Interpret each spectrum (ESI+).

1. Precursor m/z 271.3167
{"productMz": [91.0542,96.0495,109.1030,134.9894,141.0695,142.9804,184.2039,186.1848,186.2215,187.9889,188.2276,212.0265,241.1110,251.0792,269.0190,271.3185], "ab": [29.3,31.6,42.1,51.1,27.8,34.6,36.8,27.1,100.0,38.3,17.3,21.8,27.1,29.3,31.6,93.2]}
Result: No confident formula. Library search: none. Retention time: 6.3 min.

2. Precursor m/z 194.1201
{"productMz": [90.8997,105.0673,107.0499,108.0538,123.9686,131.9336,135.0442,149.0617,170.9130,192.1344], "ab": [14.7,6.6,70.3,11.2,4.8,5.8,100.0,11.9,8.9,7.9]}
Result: Precursor loses C2H7N to 149.0617. Small ions: 107.0499 C7H7O+. No confident formula. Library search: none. Retention time: 5.7 min.

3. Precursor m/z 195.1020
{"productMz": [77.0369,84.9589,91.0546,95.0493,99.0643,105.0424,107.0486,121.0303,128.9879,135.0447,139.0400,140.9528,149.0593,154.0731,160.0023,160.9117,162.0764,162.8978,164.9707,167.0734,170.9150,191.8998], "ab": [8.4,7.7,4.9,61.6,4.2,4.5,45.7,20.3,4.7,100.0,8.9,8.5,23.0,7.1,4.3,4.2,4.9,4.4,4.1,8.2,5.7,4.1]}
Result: Ion C11H15O3+, likely [M+H]+ of C11H14O3; structure open. A better scan would help confirm this. Confidence 0.74. Retention time: 5.6 min.
Peak formulas, by exact mass: 149.0593 C9H9O2+; 135.0447 C8H7O2+; 107.0486 C7H7O+; 95.0493 C6H7O+; 91.0546 C7H7+

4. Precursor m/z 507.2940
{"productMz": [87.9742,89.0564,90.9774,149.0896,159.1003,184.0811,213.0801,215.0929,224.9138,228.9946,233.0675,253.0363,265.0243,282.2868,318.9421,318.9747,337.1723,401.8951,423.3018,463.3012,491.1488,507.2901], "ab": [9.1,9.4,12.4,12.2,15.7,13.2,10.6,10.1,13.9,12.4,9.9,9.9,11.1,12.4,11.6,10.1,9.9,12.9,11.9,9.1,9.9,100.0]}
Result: Tentative composition C26H44NaO8+. A better scan would help confirm this. Retention time: 6.5 min.

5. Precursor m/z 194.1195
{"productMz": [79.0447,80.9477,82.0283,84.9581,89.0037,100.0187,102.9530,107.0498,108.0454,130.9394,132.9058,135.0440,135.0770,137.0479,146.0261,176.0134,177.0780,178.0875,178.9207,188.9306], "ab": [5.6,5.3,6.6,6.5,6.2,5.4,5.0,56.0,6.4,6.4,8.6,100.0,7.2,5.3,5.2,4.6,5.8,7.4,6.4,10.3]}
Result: Small ions: 107.0498 C7H7O+. No confident formula. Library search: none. Retention time: 5.9 min.

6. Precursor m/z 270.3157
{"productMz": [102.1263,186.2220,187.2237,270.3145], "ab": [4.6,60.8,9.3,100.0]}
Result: Ion formula C18H40N+; adduct and structure open. A better scan would help confirm this. Confidence 0.91. Retention time: 5.2 min.
Peak formulas, by exact mass: 270.3145 C18H40N+ (precursor); 186.2220 C12H28N+

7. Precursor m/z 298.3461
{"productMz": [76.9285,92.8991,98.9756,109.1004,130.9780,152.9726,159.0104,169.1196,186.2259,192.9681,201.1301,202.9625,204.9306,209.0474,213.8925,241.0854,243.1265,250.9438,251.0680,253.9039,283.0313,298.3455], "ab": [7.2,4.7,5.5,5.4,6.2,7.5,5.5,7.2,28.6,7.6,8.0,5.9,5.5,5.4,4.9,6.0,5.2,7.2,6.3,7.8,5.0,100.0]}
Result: Tentative composition C20H44N+. Retention time: 5.8 min.

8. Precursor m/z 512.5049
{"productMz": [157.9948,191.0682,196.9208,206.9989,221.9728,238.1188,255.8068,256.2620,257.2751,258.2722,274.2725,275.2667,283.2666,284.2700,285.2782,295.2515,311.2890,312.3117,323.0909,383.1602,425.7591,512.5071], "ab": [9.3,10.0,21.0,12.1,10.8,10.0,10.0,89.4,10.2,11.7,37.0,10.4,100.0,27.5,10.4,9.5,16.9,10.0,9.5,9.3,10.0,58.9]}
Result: Tentative composition C32H66NO3+. Retention time: 6.8 min.

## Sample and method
Acquired on: maXis
Study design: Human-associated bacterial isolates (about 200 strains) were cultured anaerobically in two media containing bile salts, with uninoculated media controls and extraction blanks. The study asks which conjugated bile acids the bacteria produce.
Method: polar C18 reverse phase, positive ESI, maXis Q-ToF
Run type: blank
Title: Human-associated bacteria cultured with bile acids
